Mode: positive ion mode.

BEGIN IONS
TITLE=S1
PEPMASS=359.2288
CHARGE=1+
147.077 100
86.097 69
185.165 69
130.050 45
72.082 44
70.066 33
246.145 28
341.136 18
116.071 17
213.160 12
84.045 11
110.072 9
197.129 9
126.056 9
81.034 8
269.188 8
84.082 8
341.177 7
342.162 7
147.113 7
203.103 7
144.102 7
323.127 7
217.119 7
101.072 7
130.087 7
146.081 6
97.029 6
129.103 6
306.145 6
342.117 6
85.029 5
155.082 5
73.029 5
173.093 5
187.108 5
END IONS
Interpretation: [M+H]+ of C16H30N4O5; a weak lead is Leu-Val-Gln, CC(C)CC(N)C(=O)NC(C(=O)NC(CCC(N)=O)C(=O)O)C(C)C or something close to it. Estimated probability 0.51. tR 5.4 min.
Peak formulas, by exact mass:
269.188: C14H25N2O3+ loss of C2H6N2O2
246.145: C10H20N3O4+ loss of C6H11NO
217.119: C9H17N2O4+ loss of C7H14N2O
213.160: C11H21N2O2+ loss of C5H10N2O3
203.103: C8H15N2O4+ loss of C8H16N2O
197.129: C10H17N2O2+ loss of C6H14N2O3
187.108: C8H15N2O3+ loss of C8H16N2O2
185.165: C10H21N2O+ loss of C6H10N2O4
173.093: C7H13N2O3+ loss of C9H18N2O2
155.082: C7H11N2O2+
147.113: C6H15N2O2+
147.077: C5H11N2O3+
146.081: C6H12NO3+
144.102: C7H14NO2+
130.087: C6H12NO2+
130.050: C5H8NO3+
129.103: C6H13N2O+
126.056: C6H8NO2+
116.071: C5H10NO2+
110.072: C5H8N3+
101.072: C4H9N2O+
97.029: C5H5O2+
86.097: C5H12N+
85.029: C4H5O2+
84.082: C5H10N+
84.045: C4H6NO+
81.034: C5H5O+
73.029: C3H5O2+
72.082: C4H10N+
70.066: C4H8N+

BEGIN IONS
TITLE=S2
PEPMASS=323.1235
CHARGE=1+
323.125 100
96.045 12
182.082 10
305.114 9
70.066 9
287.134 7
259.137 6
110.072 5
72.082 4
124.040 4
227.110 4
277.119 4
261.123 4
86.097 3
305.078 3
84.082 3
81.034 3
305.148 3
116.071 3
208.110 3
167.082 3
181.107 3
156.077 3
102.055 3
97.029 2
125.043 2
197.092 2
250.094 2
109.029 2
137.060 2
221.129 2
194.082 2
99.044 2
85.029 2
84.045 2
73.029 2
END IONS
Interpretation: C15H19N2O6+; most likely C15H18N2O6 as [M+H]+. No structure assigned. Estimated probability 0.79. tR 5.4 min.
Structure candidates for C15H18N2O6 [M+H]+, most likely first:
CC(C)(OCCN1C(=O)C=CC1=O)OCCN1C(=O)C=CC1=O: 0.13
CC(COCCN1C(=O)C=CC1=O)OCCN1C(=O)C=CC1=O: 0.05
other: 0.82
Peak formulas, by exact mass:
323.125: C15H19N2O6+ (precursor)
305.114: C15H17N2O5+ loss of H2O
277.119: C14H17N2O4+ loss of CH2O2
221.129: C12H17N2O2+ loss of C3H2O4
208.110: C12H16O3+•
197.092: C9H13N2O3+ loss of C6H6O3
194.082: C10H12NO3+ loss of C5H7NO3
182.082: C9H12NO3+ loss of C6H7NO3
167.082: C8H11N2O2+ loss of C7H8O4
137.060: C8H9O2+ loss of C7H10N2O4
124.040: C6H6NO2+ loss of C9H13NO4
116.071: C5H10NO2+
109.029: C6H5O2+
102.055: C4H8NO2+
99.044: C5H7O2+
97.029: C5H5O2+
96.045: C5H6NO+
86.097: C5H12N+
85.029: C4H5O2+
84.082: C5H10N+
84.045: C4H6NO+
81.034: C5H5O+
73.029: C3H5O2+
72.082: C4H10N+
70.066: C4H8N+

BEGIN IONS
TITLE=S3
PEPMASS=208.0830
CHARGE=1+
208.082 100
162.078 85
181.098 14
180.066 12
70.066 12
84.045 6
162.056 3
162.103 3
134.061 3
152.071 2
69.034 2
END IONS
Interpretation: Mass differences fit CH2O2 to 162.078. Ranked ion formulas (unconfirmed): C8H10N5O2+ 0.88. The first would be C8H9N5O2 as [M+H]+. If C8H10N5O2+: fragments: 162.078 C7H8N5+, 84.045 C4H6NO+, 70.066 C4H8N+. tR 5.4 min.

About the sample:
Source given for the study: cereal vinegar sediment (food)
MS platform: Q Exactive HF-X
Method: positive mode, HSS T3, Q Exactive HF-X
Extract: 80% methanol
Material: cereal vinegar sediment
Project: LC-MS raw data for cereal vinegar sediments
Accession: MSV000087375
